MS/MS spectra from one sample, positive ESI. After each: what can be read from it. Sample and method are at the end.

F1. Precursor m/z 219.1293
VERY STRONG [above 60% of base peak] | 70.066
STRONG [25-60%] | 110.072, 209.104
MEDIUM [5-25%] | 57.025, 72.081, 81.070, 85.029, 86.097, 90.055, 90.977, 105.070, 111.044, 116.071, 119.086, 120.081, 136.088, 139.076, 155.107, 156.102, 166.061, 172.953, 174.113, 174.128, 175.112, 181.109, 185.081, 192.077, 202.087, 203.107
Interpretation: Small ions: 86.097 C5H12N+, 72.081 C4H10N+, 70.066 C4H8N+. Commonly read as 70.066 (proline immonium), though other structures fit. Retention time: 95 s.

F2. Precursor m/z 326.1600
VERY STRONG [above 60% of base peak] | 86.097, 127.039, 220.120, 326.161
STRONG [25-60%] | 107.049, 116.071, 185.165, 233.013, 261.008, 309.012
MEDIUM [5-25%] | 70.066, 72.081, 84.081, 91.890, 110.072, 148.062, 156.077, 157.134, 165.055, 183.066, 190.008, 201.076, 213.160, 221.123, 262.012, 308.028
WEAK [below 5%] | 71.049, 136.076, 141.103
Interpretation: Tentative composition C16H24NO6+. This spectrum alone may not be enough to confirm it. Retention time: 114 s.

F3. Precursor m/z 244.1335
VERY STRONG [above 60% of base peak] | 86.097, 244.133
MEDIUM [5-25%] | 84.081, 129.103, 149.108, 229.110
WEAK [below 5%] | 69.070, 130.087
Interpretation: C15H18NO2+; most likely C15H17NO2 as [M+H]+. No structure assigned. Retention time: 93 s.
Fragment ions: 69.070 C5H9+ loss of C10H9NO2; 84.081 C5H10N+ loss of C10H8O2; 86.097 C5H12N+ loss of C10H6O2; 130.087 C6H12NO2+ loss of C9H6; 229.110 C14H15NO2+•; 244.133 C15H18NO2+ (precursor)
Ranked candidates for C15H17NO2 [M+H]+: 4-methoxy-N-(4-methoxyphenyl)-N-methylaniline, COc1ccc(N(C)c2ccc(OC)cc2)cc1: 0.10; 5,8-dimethoxy-1,2,3,4-tetrahydroacridine, COc1ccc(OC)c2nc3c(cc12)CCCC3: 0.08; other: 0.82

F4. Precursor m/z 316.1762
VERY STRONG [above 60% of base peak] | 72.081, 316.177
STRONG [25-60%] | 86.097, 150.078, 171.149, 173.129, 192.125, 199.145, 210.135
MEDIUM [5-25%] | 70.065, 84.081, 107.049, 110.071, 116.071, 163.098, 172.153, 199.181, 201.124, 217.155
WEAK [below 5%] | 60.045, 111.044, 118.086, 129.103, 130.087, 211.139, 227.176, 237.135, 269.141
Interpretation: Tentative composition C15H26NO6+. This scan alone may not settle the call. Retention time: 111 s.

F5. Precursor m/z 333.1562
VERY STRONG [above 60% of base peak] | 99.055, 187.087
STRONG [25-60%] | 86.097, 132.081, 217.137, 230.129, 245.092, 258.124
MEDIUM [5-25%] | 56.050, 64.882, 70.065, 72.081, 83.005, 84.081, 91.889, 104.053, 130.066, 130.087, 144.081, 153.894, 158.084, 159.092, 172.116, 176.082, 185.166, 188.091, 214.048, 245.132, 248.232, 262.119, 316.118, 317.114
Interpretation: Likely CC(N)C(=O)NC(Cc1c[nH]c2ccccc12)C(=O)NCC(=O)O or a close isomer (C16H20N4O4, [M+H]+). Retention time: 96 s.
Fragment ions: 56.050 C3H6N+; 70.065 C4H8N+; 72.081 C4H10N+; 84.081 C5H10N+; 86.097 C5H12N+; 99.055 C4H7N2O+; 130.066 C9H8N+; 130.087 C6H12NO2+; 132.081 C9H10N+; 144.081 C10H10N+ loss of C6H11N3O4; 158.084 C10H10N2+•; 159.092 C10H11N2+ loss of C6H10N2O4; 176.082 C9H10N3O+ loss of C7H11NO3; 187.087 C11H11N2O+ loss of C5H10N2O3; 230.129 C13H16N3O+ loss of C3H5NO3; 245.092 C13H13N2O3+ loss of C3H8N2O; 258.124 C14H16N3O2+ loss of C2H5NO2; 262.119 C13H16N3O3+ loss of C3H5NO
Ranked candidates for C16H20N4O4 [M+H]+: CC(N)C(=O)NC(Cc1c[nH]c2ccccc12)C(=O)NCC(=O)O: 0.70; other: 0.30

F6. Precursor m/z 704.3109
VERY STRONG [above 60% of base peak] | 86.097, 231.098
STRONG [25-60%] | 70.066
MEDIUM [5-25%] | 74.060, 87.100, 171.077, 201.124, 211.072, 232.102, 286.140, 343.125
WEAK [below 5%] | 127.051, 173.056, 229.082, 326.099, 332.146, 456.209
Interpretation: Small ions: 171.077 C7H11N2O3+, 86.097 C5H12N+, 74.060 C3H8NO+, 70.066 C4H8N+. Commonly read as 86.097 (leucine or isoleucine immonium), 70.066 (proline immonium), though other structures fit. Retention time: 115 s.

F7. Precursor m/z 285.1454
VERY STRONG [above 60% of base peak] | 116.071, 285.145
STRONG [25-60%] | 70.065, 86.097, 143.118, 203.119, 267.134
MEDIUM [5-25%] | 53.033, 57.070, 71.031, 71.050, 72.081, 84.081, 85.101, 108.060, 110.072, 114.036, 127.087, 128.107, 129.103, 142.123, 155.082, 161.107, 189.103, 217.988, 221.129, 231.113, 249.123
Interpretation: Tentative composition C13H21N2O5+. Retention time: 94 s.
Fragment ions: 57.070 C4H9+; 70.065 C4H8N+; 71.050 C4H7O+; 72.081 C4H10N+; 84.081 C5H10N+; 85.101 C6H13+; 86.097 C5H12N+ loss of C8H9NO5; 116.071 C5H10NO2+ loss of C8H11NO3; 127.087 C6H11N2O+ loss of C7H10O4; 128.107 C7H14NO+ loss of C6H7NO4; 129.103 C6H13N2O+ loss of C7H8O4; 142.123 C8H16NO+ loss of C5H5NO4; 143.118 C7H15N2O+ loss of C6H6O4; 155.082 C7H11N2O2+ loss of C6H10O3; 161.107 C10H13N2+ loss of C3H8O5; 189.103 C11H13N2O+ loss of C2H8O4; 203.119 C12H15N2O+ loss of CH6O4; 221.129 C12H17N2O2+ loss of CH2O2 + H2O; 231.113 C13H15N2O2+ loss of 3 H2O; 249.123 C13H17N2O3+ loss of 2 H2O; 267.134 C13H19N2O4+ loss of H2O; 285.145 C13H21N2O5+ (precursor)

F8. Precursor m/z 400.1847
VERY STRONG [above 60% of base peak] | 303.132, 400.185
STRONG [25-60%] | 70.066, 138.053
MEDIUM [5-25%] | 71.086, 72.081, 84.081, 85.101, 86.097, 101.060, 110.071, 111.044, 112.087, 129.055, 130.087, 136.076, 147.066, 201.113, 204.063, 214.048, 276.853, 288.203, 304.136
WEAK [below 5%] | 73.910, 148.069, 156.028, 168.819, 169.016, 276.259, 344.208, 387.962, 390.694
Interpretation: Tentative composition C19H27N3NaO5+. Likely class: Carboxylic acids and derivatives. Retention time: 93 s.
Fragment ions: 70.066 C4H8N+; 71.086 C5H11+; 72.081 C4H10N+; 84.081 C5H10N+; 85.101 C6H13+; 86.097 C5H12N+; 101.060 C5H9O2+; 110.071 C5H8N3+; 111.044 C6H7O2+; 112.087 C5H10N3+; 129.055 C6H9O3+; 130.087 C6H12NO2+; 136.076 C8H10NO+; 138.053 C5H9NNaO2+; 147.066 C6H11O4+; 201.113 C10H17O4+ loss of C9H10N3NaO; 204.063 C9H11NNaO3+ loss of C10H16N2O2; 214.048 C10H9NNaO3+ loss of C9H18N2O2; 303.132 C14H20N2NaO4+ loss of C5H7NO; 400.185 C19H27N3NaO5+ (precursor)
Ranked candidates for C19H27N3O5 [M+Na]+: Val-Tyr-Pro, CC(C)C(N)C(=O)NC(Cc1ccc(O)cc1)C(=O)N1CCCC1C(=O)O: 0.07; Tyr-Val-Pro, CC(C)C(NC(=O)C(N)Cc1ccc(O)cc1)C(=O)N1CCCC1C(=O)O: 0.04; other: 0.89

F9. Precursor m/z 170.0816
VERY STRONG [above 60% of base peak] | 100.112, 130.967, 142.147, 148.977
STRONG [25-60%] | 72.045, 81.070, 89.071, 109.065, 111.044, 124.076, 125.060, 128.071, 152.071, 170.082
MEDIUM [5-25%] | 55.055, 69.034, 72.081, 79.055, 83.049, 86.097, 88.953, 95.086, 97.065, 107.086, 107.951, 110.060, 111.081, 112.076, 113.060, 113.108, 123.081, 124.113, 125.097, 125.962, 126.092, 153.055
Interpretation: Tentative composition C8H12NO3+. Retention time: 106 s.
Fragment ions: 55.055 C4H7+ loss of C4H5NO3; 69.034 C4H5O+ loss of C4H7NO2; 72.045 C3H6NO+ loss of C5H6O2; 72.081 C4H10N+ loss of C4H2O3; 79.055 C6H7+ loss of C2H5NO3; 81.070 C6H9+ loss of C2H3NO3; 83.049 C5H7O+ loss of C3H5NO2; 86.097 C5H12N+ loss of C3O3; 95.086 C7H11+ loss of CHNO3; 97.065 C6H9O+ loss of C2H3NO2; 109.065 C7H9O+ loss of CH3NO2; 110.060 C6H8NO+ loss of C2H4O2; 111.044 C6H7O2+ loss of C2H5NO; 111.081 C7H11O+ loss of CHNO2; 112.076 C6H10NO+ loss of C2H2O2; 113.060 C6H9O2+ loss of C2H3NO; 124.076 C7H10NO+ loss of CH2O2; 125.060 C7H9O2+ loss of CH3NO; 126.092 C7H12NO+ loss of CO2; 128.071 C6H10NO2+ loss of C2H2O; 152.071 C8H10NO2+ loss of H2O; 153.055 C8H9O3+ loss of NH3; 170.082 C8H12NO3+ (precursor)

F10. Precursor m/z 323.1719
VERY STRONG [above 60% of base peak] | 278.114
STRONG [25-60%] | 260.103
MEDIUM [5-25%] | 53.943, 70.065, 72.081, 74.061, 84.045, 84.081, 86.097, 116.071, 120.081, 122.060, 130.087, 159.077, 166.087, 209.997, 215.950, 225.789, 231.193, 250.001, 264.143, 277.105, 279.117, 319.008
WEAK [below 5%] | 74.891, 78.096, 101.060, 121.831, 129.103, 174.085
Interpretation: C15H23N4O4+; most likely C15H22N4O4 as [M+H]+. No structure assigned. This scan alone may not settle the call. Retention time: 107 s.
Fragment ions: 70.065 C4H8N+; 72.081 C4H10N+; 74.061 C3H8NO+; 84.045 C4H6NO+; 84.081 C5H10N+; 86.097 C5H12N+; 101.060 C5H9O2+; 116.071 C5H10NO2+; 120.081 C8H10N+; 122.060 C7H8NO+; 129.103 C6H13N2O+ loss of C9H10N2O3; 130.087 C6H12NO2+ loss of C9H11N3O2; 159.077 C6H11N2O3+ loss of C9H12N2O; 166.087 C9H12NO2+ loss of C6H11N3O2; 260.103 C13H14N3O3+ loss of C2H9NO; 278.114 C13H16N3O4+ loss of C2H7N

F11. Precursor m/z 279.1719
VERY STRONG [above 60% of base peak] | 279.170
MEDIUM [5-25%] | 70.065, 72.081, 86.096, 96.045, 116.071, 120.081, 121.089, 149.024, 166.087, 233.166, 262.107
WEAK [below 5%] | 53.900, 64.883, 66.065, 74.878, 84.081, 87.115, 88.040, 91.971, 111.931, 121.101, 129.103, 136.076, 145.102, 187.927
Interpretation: Tentative composition C15H23N2O3+. Retention time: 90 s.
Fragment ions: 70.065 C4H8N+; 72.081 C4H10N+; 84.081 C5H10N+ loss of C10H13NO3; 86.096 C5H12N+ loss of C10H11NO3; 88.040 C3H6NO2+ loss of C12H17NO; 96.045 C5H6NO+ loss of C10H17NO2; 116.071 C5H10NO2+ loss of C10H13NO; 120.081 C8H10N+ loss of C7H13NO3; 121.089 C8H11N+•; 121.101 C9H13+ loss of C6H10N2O3; 129.103 C6H13N2O+ loss of C9H10O2; 136.076 C8H10NO+ loss of C7H13NO2; 145.102 C11H13+ loss of C4H10N2O3; 149.024 C8H5O3+ loss of C7H18N2; 166.087 C9H12NO2+ loss of C6H11NO; 233.166 C14H21N2O+ loss of CH2O2; 279.170 C15H23N2O3+ (precursor)

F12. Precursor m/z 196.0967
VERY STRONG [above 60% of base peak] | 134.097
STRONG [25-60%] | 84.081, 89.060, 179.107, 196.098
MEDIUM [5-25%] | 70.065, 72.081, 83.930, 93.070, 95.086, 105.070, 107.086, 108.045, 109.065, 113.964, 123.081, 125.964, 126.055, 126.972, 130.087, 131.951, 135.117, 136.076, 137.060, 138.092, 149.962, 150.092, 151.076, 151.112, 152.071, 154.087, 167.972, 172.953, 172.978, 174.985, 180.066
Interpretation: C10H14NO3+; most likely C10H13NO3 as [M+H]+. No structure assigned. Retention time: 96 s.
Fragment ions: 70.065 C4H8N+ loss of C6H6O3; 72.081 C4H10N+ loss of C6H4O3; 84.081 C5H10N+ loss of C5H4O3; 89.060 C4H9O2+ loss of C6H5NO; 93.070 C7H9+ loss of C3H5NO3; 95.086 C7H11+ loss of C3H3NO3; 105.070 C8H9+ loss of C2H5NO3; 107.086 C8H11+ loss of C2H3NO3; 108.045 C6H6NO+ loss of C4H8O2; 109.065 C7H9O+ loss of C3H5NO2; 123.081 C8H11O+ loss of C2H3NO2; 126.055 C6H8NO2+ loss of C4H6O; 130.087 C6H12NO2+ loss of C4H2O; 134.097 C9H12N+ loss of CH2O3; 136.076 C8H10NO+ loss of C2H4O2; 137.060 C8H9O2+ loss of C2H5NO; 138.092 C8H12NO+ loss of C2H2O2; 150.092 C9H12NO+ loss of CH2O2; 151.076 C9H11O2+ loss of CH3NO; 152.071 C8H10NO2+ loss of C2H4O; 154.087 C8H12NO2+ loss of C2H2O; 180.066 C9H10NO3+ loss of CH4; 196.098 C10H14NO3+ (precursor)

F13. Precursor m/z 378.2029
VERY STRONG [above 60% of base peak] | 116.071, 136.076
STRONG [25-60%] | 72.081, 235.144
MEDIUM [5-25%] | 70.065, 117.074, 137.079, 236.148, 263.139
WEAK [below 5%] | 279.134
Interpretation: [M+H]+ of C19H27N3O5; a weak lead is Tyr-Val-Pro, CC(C)C(NC(=O)C(N)Cc1ccc(O)cc1)C(=O)N1CCCC1C(=O)O or something close to it. Likely class: Carboxylic acids and derivatives. Retention time: 92 s.
Fragment ions: 70.065 C4H8N+; 72.081 C4H10N+; 116.071 C5H10NO2+; 136.076 C8H10NO+; 235.144 C13H19N2O2+ loss of C6H9NO3; 263.139 C14H19N2O3+ loss of C5H9NO2; 279.134 C14H19N2O4+ loss of C5H9NO
Ranked candidates for C19H27N3O5 [M+H]+: Val-Tyr-Pro, CC(C)C(N)C(=O)NC(Cc1ccc(O)cc1)C(=O)N1CCCC1C(=O)O: 0.27; Tyr-Val-Pro, CC(C)C(NC(=O)C(N)Cc1ccc(O)cc1)C(=O)N1CCCC1C(=O)O: 0.20; other: 0.53

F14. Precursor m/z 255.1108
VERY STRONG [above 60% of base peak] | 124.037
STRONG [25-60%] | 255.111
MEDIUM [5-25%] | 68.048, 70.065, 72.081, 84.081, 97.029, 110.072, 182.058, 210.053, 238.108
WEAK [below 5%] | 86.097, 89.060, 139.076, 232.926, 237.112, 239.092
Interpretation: [M+Na]+ of C13H16N2O2; a weak lead is 2-(dimethylamino)-3-(1H-indol-3-yl)propanoic acid, CN(C)C(Cc1c[nH]c2ccccc12)C(=O)O or something close to it. Retention time: 89 s.
Fragment ions: 68.048 C2H7NNa+ loss of C11H9NO2; 70.065 C4H8N+ loss of C9H8NNaO2; 72.081 C4H10N+ loss of C9H6NNaO2; 84.081 C5H10N+ loss of C8H6NNaO2; 86.097 C5H12N+ loss of C8H4NNaO2; 97.029 C5H5O2+ loss of C8H11N2Na; 124.037 C4H7NNaO2+ loss of C9H9N; 139.076 C8H11O2+ loss of C5H5N2Na; 182.058 C10H9NNaO+ loss of C3H7NO; 210.053 C11H9NNaO2+ loss of C2H7N; 255.111 C13H16N2NaO2+ (precursor)
Ranked candidates for C13H16N2O2 [M+Na]+: 2-(dimethylamino)-3-(1H-indol-3-yl)propanoic acid, CN(C)C(Cc1c[nH]c2ccccc12)C(=O)O: 0.39; 2-(ethylamino)-3-(1H-indol-3-yl)propanoic acid, CCNC(Cc1c[nH]c2ccccc12)C(=O)O: 0.17; other: 0.44

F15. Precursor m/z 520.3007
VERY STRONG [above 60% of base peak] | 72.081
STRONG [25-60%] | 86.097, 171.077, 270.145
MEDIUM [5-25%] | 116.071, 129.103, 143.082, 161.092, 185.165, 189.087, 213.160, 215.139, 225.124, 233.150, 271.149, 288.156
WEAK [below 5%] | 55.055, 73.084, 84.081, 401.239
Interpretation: [M+H]+ of C22H41N5O9; a weak lead is Seryl-Threonyl-Valyl-Leucyl-Threonine, CC(C)CC(NC(=O)C(NC(=O)C(NC(=O)C(N)CO)C(C)O)C(C)C)C(=O)NC(C(=O)O)C(C)O or something close to it. Retention time: 114 s.
Fragment ions: 55.055 C4H7+; 72.081 C4H10N+; 84.081 C5H10N+; 86.097 C5H12N+; 116.071 C5H10NO2+; 129.103 C6H13N2O+; 143.082 C6H11N2O2+; 161.092 C6H13N2O3+; 171.077 C7H11N2O3+; 185.165 C10H21N2O+; 189.087 C7H13N2O4+; 213.160 C11H21N2O2+; 215.139 C10H19N2O3+; 225.124 C11H17N2O3+; 233.150 C10H21N2O4+; 270.145 C12H20N3O4+; 288.156 C12H22N3O5+; 401.239 C18H33N4O6+ loss of C4H9NO3
Ranked candidates for C22H41N5O9 [M+H]+: Seryl-Threonyl-Valyl-Leucyl-Threonine, CC(C)CC(NC(=O)C(NC(=O)C(NC(=O)C(N)CO)C(C)O)C(C)C)C(=O)NC(C(=O)O)C(C)O: 0.51; other: 0.49

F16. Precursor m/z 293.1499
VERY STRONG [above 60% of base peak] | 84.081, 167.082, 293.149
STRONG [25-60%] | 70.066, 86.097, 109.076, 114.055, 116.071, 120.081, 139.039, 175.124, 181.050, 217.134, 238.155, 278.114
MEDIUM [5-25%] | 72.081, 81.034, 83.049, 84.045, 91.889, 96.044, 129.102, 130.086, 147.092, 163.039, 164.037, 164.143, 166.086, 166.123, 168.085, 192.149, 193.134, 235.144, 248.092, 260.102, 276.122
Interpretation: Tentative composition C15H21N2O4+. Retention time: 113 s.
Fragment ions: 70.066 C4H8N+; 72.081 C4H10N+; 81.034 C5H5O+; 83.049 C5H7O+; 84.045 C4H6NO+; 84.081 C5H10N+; 86.097 C5H12N+; 96.044 C5H6NO+ loss of C10H15NO3; 109.076 C6H9N2+ loss of C9H12O4; 114.055 C5H8NO2+ loss of C10H13NO2; 116.071 C5H10NO2+ loss of C10H11NO2; 120.081 C8H10N+ loss of C7H11NO4; 129.102 C6H13N2O+ loss of C9H8O3; 130.086 C6H12NO2+ loss of C9H9NO2; 139.039 C7H7O3+ loss of C8H14N2O; 147.092 C9H11N2+ loss of C6H10O4; 163.039 C9H7O3+ loss of C6H14N2O; 164.143 C11H18N+ loss of C4H3NO4; 166.086 C9H12NO2+ loss of C6H9NO2; 166.123 C10H16NO+ loss of C5H5NO3; 167.082 C8H11N2O2+ loss of C7H10O2; 175.124 C11H15N2+ loss of C4H6O4; 181.050 C9H9O4+ loss of C6H12N2; 193.134 C11H17N2O+ loss of C4H4O3; 217.134 C13H17N2O+ loss of C2H4O3; 248.092 C13H14NO4+ loss of C2H7N; 293.149 C15H21N2O4+ (precursor)

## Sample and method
Species: Homo sapiens
Acquired on: Q Exactive
Preparation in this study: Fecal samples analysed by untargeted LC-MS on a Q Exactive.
Material: feces
Clinical group: inflammatory bowel disease
Project: IBD Stool Samples Metabolomics
